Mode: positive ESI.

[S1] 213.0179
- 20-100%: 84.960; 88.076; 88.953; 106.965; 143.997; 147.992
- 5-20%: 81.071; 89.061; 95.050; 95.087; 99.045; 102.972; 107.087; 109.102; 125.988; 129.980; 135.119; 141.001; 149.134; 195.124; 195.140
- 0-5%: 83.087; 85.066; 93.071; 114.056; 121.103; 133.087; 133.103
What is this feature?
Low-mass fragments fit 99.045 C5H7O2+, 89.061 C4H9O2+. Eluted at 362 s.

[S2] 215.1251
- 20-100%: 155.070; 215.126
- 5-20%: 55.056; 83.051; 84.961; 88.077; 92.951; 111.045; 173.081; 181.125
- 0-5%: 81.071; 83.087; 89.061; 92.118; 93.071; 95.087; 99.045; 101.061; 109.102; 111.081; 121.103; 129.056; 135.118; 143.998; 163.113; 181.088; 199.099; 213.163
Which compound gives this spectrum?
Low-mass fragments fit 89.061 C4H9O2+. Eluted at 363 s.

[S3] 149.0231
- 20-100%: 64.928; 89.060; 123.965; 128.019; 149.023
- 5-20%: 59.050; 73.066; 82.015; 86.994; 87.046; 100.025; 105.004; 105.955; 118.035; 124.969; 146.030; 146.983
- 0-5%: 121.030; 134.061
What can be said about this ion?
Best ion formula, uncertain: C8H5O3+. The call may need more than this one scan. Some main peaks are unassigned, so the spectrum may be mixed. Eluted at 363 s.

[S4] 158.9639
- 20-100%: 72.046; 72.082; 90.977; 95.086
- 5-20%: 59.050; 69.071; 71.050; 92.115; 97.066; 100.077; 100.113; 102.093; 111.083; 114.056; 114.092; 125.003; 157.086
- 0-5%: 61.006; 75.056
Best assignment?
Unassigned. Eluted at 363 s.

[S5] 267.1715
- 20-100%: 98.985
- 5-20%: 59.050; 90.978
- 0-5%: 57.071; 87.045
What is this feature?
[M+H]+ of C12H27O4P; best candidate, uncertain: Tributyl phosphate, CCCCOP(=O)(OCCCC)OCCCC. Likely class: Organic phosphoric acids and derivatives. Eluted at 363 s.
Annotated peaks: m/z 57.071 C4H9+; m/z 59.050 C3H7O+; m/z 98.985 H4O4P+ loss of C12H24
Chance of each structure for C12H27O4P [M+H]+: Tributyl phosphate, CCCCOP(=O)(OCCCC)OCCCC, p=0.63; Triisobutyl phosphate, CC(C)COP(=O)(OCC(C)C)OCC(C)C, p=0.06; something else, p=0.31

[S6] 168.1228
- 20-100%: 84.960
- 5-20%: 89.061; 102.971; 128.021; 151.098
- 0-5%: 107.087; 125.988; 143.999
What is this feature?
Composition C6H18NO4+; not identified further. Some main peaks are unassigned, so the spectrum may be mixed. Eluted at 363 s.

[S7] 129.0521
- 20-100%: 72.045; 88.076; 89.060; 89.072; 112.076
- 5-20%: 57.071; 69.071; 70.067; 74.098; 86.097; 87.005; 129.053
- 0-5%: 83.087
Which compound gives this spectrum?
Low-mass fragments fit 89.060 C4H9O2+, 72.045 C3H6NO+, 57.071 C4H9+. Commonly read as 89.060 (polyethylene glycol unit), though other structures fit. Eluted at 364 s.

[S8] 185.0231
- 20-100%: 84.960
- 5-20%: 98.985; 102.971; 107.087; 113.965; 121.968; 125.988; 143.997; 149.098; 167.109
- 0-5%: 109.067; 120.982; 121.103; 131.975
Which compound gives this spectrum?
Likely calcium adduct ion: CaC6H8N3Na+. Eluted at 364 s.

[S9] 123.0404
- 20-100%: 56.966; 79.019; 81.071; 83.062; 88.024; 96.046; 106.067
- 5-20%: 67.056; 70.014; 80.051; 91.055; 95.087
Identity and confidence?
Unassigned. Eluted at 365 s.

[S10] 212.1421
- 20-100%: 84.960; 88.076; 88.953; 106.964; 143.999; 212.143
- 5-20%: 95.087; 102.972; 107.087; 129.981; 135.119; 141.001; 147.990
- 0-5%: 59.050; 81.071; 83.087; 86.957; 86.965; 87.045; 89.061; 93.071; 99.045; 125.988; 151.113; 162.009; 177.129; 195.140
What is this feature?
Best ion formula, uncertain: C13H19NNa+. Another ion of the same compound would help confirm this. Some main peaks are unassigned, so the spectrum may be mixed. Eluted at 365 s.

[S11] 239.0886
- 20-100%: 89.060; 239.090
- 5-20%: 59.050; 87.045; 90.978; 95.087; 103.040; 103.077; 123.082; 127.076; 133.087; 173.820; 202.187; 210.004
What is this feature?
[M+Na]+ of C10H16O5; best candidate, uncertain: Lactone G (AA-DEG), O=C1CCCCC(=O)OCCOCCO1. Another ion of the same compound would help confirm this. Eluted at 366 s.
Annotated peaks: m/z 59.050 C3H7O+ loss of C7H9NaO4; m/z 87.045 C4H7O2+ loss of C6H9NaO3; m/z 89.060 C4H9O2+ loss of C6H7NaO3; m/z 95.087 C7H11+ loss of C3H5NaO5; m/z 103.040 C4H7O3+ loss of C6H9NaO2; m/z 103.077 C5H11O2+ loss of C5H5NaO3; m/z 123.082 C8H11O+ loss of C2H5NaO4; m/z 127.076 C7H11O2+ loss of C3H5NaO3; m/z 133.087 C6H13O3+ loss of C4H3NaO2; m/z 239.090 C10H16NaO5+ precursor

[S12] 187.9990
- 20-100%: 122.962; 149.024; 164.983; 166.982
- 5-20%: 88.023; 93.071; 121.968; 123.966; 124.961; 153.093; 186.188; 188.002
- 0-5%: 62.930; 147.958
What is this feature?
Reads as inorganic or metal-containing ion. Eluted at 366 s.

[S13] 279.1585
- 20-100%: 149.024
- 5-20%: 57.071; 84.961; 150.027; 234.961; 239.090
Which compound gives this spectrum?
Likely formula C16H22O4 ([M+H]+, ion C16H23O4+). Likely class: Benzene and substituted derivatives. Eluted at 366 s.
Annotated peaks: m/z 57.071 C4H9+; m/z 149.024 C8H5O3+ loss of C8H18O
Chance of each structure for C16H22O4 [M+H]+: Dibutyl phthalate, CCCCOC(=O)c1ccccc1C(=O)OCCCC, p=0.30; Diisobutyl phthalate, CC(C)COC(=O)c1ccccc1C(=O)OCC(C)C, p=0.09; something else, p=0.61

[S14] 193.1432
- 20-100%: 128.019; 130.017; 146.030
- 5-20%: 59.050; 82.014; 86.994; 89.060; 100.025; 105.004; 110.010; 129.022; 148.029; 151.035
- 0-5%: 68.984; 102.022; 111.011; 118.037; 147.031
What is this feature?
Best ion formula, uncertain: C12H18NO+. The selected precursor is its M+1 isotope peak. Eluted at 366 s.

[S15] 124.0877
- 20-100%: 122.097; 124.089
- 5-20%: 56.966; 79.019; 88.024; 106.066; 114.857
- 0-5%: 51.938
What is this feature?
Best ion formula, uncertain: C6H10N3+. Eluted at 371 s.

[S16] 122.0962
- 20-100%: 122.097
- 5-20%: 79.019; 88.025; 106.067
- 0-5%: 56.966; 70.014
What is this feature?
Likely formula C8H11N ([M+H]+, ion C8H12N+). Eluted at 371 s.

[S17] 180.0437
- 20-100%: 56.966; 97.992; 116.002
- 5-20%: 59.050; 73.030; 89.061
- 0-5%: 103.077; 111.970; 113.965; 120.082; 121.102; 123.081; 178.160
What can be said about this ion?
Likely calcium adduct ion: CaC6H10N3O+. Eluted at 371 s.

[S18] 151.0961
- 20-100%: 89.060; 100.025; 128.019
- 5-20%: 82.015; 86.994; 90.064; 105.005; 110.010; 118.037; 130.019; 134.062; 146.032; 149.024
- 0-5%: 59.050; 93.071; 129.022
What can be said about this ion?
[M+H]+ of C6H14O4, probably Triethylene glycol, OCCOCCOCCO. Eluted at 372 s.

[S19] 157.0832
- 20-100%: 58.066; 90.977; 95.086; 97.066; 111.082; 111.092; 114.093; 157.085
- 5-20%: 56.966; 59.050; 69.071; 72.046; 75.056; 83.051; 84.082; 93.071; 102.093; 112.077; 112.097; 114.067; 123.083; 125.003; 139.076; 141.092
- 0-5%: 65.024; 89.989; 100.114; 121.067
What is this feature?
Low-mass fragments fit 111.092 C6H11N2+, 59.050 C3H7O+. Eluted at 372 s.

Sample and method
Study organism: Law enforcement seizures, Powder
Extract: methanol
Material: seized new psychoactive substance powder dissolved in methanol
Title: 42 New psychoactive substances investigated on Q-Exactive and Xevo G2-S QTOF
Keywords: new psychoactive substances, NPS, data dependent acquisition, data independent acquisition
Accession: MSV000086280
